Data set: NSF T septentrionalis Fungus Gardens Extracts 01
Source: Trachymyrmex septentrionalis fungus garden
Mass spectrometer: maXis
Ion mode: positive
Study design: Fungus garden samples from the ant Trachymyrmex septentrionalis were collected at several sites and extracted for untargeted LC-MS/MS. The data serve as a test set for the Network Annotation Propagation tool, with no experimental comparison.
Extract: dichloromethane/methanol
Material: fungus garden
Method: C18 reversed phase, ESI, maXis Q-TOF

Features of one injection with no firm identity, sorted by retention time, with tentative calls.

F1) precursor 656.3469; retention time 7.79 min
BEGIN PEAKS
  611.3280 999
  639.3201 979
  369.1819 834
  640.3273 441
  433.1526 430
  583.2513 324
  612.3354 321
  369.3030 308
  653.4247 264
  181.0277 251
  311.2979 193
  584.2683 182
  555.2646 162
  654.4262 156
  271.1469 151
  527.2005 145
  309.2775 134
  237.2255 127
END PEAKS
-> Ranked ion formulas (unconfirmed): C42H46N3O4+ (score 0.51, explains 72%). If C42H46N3O4+: main product ions: 639.3201 C42H43N2O4+, 611.3280 C41H43N2O3+, 555.2646 C37H35N2O3+, 433.1526 C28H21N2O3+, 369.1819 C21H25N2O4+, 271.1469 C21H19+. Precursor loses NH3 to 639.3201.

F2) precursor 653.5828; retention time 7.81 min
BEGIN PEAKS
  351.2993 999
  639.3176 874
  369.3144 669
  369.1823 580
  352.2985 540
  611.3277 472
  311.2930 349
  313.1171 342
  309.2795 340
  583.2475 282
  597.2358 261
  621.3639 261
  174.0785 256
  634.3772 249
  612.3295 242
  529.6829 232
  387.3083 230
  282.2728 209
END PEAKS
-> Best ion formula, uncertain: C39H77N2O5+. Some main peaks are unassigned, so the spectrum may be mixed.

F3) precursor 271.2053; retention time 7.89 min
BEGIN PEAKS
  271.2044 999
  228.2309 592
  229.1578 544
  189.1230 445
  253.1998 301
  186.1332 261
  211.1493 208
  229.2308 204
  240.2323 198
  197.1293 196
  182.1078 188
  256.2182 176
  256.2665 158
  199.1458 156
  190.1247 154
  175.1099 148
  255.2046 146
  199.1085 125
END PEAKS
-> Best ion formula, uncertain: C19H27O+. This scan alone may not settle the call. Some main peaks are unassigned, so the spectrum may be mixed.

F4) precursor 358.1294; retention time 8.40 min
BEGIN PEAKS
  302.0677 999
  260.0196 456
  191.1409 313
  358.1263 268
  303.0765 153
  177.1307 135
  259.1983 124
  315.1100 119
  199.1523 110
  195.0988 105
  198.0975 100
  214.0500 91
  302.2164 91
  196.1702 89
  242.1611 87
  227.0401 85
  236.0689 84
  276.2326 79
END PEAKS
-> Ranked ion formulas (unconfirmed): C14H25NNaO6S+ (score 0.11, explains 71%). Precursor loses C4H8 to 302.0677.

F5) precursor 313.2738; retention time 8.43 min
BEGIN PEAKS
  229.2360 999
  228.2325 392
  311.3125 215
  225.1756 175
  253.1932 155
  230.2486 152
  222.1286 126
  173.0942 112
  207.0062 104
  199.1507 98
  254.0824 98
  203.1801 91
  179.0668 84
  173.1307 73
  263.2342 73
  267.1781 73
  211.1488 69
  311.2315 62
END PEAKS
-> Best ion formula, uncertain: C19H37O3+. Possibly formed in the source. Some main peaks are unassigned, so the spectrum may be mixed.

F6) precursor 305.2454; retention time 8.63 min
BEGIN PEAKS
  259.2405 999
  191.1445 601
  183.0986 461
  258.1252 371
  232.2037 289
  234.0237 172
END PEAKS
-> Best ion formula, uncertain: C18H34NaO2+. Another ion of the same compound would help confirm this.

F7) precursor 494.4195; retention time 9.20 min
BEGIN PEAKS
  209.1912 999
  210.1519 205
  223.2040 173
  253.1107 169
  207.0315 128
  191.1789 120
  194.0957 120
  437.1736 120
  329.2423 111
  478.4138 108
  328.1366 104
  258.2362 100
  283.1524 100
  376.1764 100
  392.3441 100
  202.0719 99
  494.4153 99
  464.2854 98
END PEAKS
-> Best ion formula, uncertain: C30H56NO4+.

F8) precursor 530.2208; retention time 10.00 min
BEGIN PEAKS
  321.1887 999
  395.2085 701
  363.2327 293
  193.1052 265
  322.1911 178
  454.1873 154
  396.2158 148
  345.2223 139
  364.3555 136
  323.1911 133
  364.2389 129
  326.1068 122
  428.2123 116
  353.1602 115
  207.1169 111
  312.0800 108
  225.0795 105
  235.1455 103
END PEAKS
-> Ranked ion formulas (unconfirmed): C28H36NO7S+ (score 0.24, explains 88%).

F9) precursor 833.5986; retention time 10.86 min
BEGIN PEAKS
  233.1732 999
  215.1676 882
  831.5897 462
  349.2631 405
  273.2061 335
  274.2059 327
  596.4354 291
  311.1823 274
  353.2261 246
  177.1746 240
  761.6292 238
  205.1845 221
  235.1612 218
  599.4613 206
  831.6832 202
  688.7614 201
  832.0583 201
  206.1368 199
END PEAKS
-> Best ion formula, uncertain: C44H86N2O10P+. Another ion of the same compound would help confirm this.

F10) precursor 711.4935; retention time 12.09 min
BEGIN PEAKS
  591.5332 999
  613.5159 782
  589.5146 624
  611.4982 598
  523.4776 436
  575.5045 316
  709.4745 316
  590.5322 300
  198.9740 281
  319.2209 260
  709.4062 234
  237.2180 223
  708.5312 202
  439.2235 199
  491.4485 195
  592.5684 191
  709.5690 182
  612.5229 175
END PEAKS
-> Likely the lipid PA 35:1 (C38H73O8P, [M+Na]+). Confidence 0.74.
Assigned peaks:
- 237.2180 = C14H30NaO+
- 439.2235 = C21H37NaO6P+
- 575.5045 = C37H67O4+ loss of CH6NaO4P
- 589.5146 = C36H70NaO4+ loss of C2H3O4P
- 591.5332 = C36H72NaO4+ loss of C2HO4P
- 613.5159 = C38H70NaO4+ loss of H3PO4
